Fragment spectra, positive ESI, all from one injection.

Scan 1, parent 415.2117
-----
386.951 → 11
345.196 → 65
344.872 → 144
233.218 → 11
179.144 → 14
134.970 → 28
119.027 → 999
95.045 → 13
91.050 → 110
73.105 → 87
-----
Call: Tentative composition C24H31O6+. This scan alone may not settle the call. Some main peaks are unassigned, so the spectrum may be mixed. Elutes at 2.0 min.

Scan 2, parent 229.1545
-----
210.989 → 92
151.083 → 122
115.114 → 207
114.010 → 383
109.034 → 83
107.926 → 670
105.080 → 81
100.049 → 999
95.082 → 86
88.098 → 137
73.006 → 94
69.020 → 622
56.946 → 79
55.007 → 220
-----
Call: Tentative composition C11H21N2O3+. This scan alone may not settle the call. Elutes at 2.0 min.

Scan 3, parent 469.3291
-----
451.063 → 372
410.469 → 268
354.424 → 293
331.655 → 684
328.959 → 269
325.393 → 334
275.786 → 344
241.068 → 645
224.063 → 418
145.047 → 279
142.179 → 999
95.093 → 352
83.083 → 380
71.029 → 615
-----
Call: Tentative composition C28H46NaO4+. Another ion of the same compound would help confirm this. Elutes at 2.0 min.

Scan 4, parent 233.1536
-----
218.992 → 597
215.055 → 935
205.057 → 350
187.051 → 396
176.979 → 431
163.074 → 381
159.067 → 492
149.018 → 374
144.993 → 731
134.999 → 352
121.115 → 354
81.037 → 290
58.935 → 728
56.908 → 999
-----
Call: Tentative composition C15H21O2+. Some main peaks are unassigned, so the spectrum may be mixed. Elutes at 2.0 min.

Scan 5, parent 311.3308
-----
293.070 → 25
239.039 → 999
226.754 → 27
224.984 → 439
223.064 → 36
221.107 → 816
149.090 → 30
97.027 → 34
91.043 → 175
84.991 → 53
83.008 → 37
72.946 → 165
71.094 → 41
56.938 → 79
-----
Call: Likely siloxane background ion. This scan alone may not settle the call. Confidence 0.93. Elutes at 2.0 min.

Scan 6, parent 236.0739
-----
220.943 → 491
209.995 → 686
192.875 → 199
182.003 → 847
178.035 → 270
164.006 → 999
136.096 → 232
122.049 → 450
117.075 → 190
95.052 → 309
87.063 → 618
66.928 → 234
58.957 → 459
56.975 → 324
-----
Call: Composition C12H14NO2S+; not identified further. This scan alone may not settle the call. Some main peaks are unassigned, so the spectrum may be mixed. Elutes at 2.0 min.

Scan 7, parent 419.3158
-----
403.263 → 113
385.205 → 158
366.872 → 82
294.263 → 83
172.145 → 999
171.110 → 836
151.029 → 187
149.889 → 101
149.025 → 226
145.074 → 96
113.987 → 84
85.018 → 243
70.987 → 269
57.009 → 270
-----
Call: Tentative composition C26H43O4+. Some main peaks are unassigned, so the spectrum may be mixed. Elutes at 2.0 min.

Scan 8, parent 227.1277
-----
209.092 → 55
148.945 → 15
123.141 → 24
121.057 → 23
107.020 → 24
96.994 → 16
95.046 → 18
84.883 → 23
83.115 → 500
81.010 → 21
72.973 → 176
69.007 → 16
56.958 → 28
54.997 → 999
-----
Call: Composition C12H19O4+; not identified further. This scan alone may not settle the call. Some main peaks are unassigned, so the spectrum may be mixed. Elutes at 2.0 min.

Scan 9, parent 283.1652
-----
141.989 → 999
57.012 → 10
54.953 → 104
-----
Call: Tentative composition C14H23N2O4+. This scan alone may not settle the call. Some main peaks are unassigned, so the spectrum may be mixed. Elutes at 2.0 min.

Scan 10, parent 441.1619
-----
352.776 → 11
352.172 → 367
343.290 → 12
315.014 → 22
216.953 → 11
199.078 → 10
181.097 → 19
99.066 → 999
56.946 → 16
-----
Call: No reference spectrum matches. Candidate ion formulas, none certain: C18H25N4O9+, score 0.23. Elutes at 2.0 min.

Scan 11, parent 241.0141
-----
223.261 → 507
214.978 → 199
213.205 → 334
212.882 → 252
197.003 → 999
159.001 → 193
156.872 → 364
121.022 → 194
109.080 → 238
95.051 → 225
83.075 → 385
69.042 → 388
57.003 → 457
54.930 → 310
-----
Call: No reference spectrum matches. No confident formula. Elutes at 2.0 min.

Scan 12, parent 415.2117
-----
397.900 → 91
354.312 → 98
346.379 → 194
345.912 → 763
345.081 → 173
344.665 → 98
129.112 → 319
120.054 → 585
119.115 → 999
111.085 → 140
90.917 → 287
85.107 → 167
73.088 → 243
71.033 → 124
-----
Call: Tentative composition C24H31O6+. This scan alone may not settle the call. Some main peaks are unassigned, so the spectrum may be mixed. Elutes at 2.0 min.

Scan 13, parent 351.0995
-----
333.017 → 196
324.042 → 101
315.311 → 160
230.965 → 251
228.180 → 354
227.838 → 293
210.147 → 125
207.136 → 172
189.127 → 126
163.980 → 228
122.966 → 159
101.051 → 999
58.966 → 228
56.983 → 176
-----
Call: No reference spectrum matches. No confident formula. Elutes at 2.0 min.

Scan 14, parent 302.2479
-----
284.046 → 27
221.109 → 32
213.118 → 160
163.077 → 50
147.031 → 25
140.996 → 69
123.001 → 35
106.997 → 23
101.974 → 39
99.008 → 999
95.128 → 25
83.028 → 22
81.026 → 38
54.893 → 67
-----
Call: Tentative composition C20H32NO+. Some main peaks are unassigned, so the spectrum may be mixed. Elutes at 2.0 min.

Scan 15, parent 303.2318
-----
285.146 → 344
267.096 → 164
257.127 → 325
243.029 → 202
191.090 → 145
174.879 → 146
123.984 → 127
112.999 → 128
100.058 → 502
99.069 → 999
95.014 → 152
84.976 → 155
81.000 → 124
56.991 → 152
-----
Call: Tentative composition C20H31O2+. Some main peaks are unassigned, so the spectrum may be mixed. Elutes at 2.0 min.

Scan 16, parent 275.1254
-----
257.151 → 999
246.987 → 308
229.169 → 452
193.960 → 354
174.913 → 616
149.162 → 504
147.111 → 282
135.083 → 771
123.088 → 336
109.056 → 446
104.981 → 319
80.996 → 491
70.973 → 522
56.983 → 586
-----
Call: Tentative composition C14H20NaO4+. Some main peaks are unassigned, so the spectrum may be mixed. Elutes at 2.0 min.

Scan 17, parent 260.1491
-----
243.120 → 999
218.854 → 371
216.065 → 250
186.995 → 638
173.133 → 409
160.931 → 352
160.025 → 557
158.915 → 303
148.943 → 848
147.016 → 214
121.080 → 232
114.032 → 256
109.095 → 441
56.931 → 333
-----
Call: Tentative composition C12H22NO5+. This scan alone may not settle the call. Some main peaks are unassigned, so the spectrum may be mixed. Elutes at 2.0 min.

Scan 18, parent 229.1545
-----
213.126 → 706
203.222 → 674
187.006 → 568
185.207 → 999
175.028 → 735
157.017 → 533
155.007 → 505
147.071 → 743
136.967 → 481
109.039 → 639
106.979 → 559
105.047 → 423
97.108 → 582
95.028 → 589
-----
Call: Tentative composition C11H21N2O3+. This scan alone may not settle the call. Some main peaks are unassigned, so the spectrum may be mixed. Elutes at 2.0 min.

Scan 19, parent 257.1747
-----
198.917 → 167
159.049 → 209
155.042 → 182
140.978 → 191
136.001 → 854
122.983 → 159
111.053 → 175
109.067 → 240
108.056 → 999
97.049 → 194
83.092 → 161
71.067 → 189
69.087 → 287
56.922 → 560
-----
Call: Tentative composition C14H25O4+. Some main peaks are unassigned, so the spectrum may be mixed. Elutes at 2.0 min.

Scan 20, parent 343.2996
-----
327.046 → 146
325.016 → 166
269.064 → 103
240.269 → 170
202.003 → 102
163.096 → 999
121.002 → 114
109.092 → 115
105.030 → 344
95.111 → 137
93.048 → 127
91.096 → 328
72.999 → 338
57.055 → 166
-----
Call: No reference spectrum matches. No confident formula. Elutes at 2.0 min.

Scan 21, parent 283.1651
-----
269.947 → 54
249.088 → 38
212.041 → 66
163.028 → 43
143.060 → 999 [C9H7N2+ (loss of C5H16O4)]
142.036 → 897 [C5H6N2O3+•]
89.011 → 214
88.088 → 551
80.878 → 34
71.024 → 35
69.049 → 35
56.914 → 56
55.974 → 57
54.892 → 150
-----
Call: Tentative composition C14H23N2O4+. This scan alone may not settle the call. Confidence 0.78. Elutes at 2.0 min.
Possible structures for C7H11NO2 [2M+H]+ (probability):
- 1-morpholin-4-ylprop-2-en-1-one, C=CC(=O)N1CCOCC1 0.30
- other 0.70

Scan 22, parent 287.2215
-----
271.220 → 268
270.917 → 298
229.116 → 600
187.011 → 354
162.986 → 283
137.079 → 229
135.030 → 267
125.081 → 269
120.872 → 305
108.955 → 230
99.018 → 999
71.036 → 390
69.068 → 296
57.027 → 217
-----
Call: Tentative composition C16H31O4+. Some main peaks are unassigned, so the spectrum may be mixed. Elutes at 2.0 min.

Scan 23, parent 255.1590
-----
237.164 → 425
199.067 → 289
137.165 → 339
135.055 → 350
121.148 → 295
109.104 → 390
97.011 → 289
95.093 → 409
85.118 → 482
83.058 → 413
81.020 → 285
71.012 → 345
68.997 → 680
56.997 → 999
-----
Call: Tentative composition C14H23O4+. Elutes at 2.0 min.

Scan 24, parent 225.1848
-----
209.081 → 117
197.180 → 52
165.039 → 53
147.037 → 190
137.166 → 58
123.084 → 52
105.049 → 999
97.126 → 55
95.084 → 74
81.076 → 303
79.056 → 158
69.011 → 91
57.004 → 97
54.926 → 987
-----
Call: Composition C14H25O2+; not identified further. This scan alone may not settle the call. Elutes at 2.0 min.

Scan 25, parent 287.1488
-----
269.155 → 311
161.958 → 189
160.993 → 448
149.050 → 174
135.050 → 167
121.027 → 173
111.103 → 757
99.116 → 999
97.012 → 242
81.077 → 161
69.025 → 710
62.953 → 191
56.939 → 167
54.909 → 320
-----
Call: Tentative composition C14H23O6+. Some main peaks are unassigned, so the spectrum may be mixed. Elutes at 2.0 min.

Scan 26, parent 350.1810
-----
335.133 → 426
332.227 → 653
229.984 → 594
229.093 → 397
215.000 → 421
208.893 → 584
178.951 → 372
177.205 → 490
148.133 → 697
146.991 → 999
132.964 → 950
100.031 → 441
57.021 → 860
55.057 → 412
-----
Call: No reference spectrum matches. No confident formula. Elutes at 2.0 min.

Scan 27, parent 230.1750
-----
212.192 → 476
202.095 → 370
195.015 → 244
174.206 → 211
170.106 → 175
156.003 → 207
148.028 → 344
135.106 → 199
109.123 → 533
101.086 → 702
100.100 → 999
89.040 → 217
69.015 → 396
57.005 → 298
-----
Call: Tentative composition C12H24NO3+. Elutes at 2.0 min.

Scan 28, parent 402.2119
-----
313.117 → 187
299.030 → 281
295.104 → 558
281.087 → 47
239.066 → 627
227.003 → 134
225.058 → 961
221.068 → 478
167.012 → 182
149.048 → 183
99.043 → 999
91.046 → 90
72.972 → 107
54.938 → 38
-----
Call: Likely siloxane background ion. This scan alone may not settle the call. Confidence 0.93. Elutes at 2.0 min.

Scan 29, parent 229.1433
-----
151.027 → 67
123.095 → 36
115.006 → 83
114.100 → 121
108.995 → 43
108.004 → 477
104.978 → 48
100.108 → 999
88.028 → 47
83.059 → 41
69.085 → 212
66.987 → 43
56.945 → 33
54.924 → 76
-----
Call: Tentative composition C12H21O4+. Another ion of the same compound would help confirm this. Some main peaks are unassigned, so the spectrum may be mixed. Elutes at 2.0 min.

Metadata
Source: Homo sapiens
Instrument: Orbitrap Eclipse
Preparation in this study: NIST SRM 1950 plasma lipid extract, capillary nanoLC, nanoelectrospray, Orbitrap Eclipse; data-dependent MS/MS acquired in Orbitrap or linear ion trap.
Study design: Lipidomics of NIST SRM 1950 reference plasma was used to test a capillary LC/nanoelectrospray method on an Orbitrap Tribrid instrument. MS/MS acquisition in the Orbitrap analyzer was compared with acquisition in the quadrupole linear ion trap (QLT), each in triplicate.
Sample: method: MS/MS in quadrupole linear ion trap; material: plasma (NIST SRM 1950 reference material)
Title: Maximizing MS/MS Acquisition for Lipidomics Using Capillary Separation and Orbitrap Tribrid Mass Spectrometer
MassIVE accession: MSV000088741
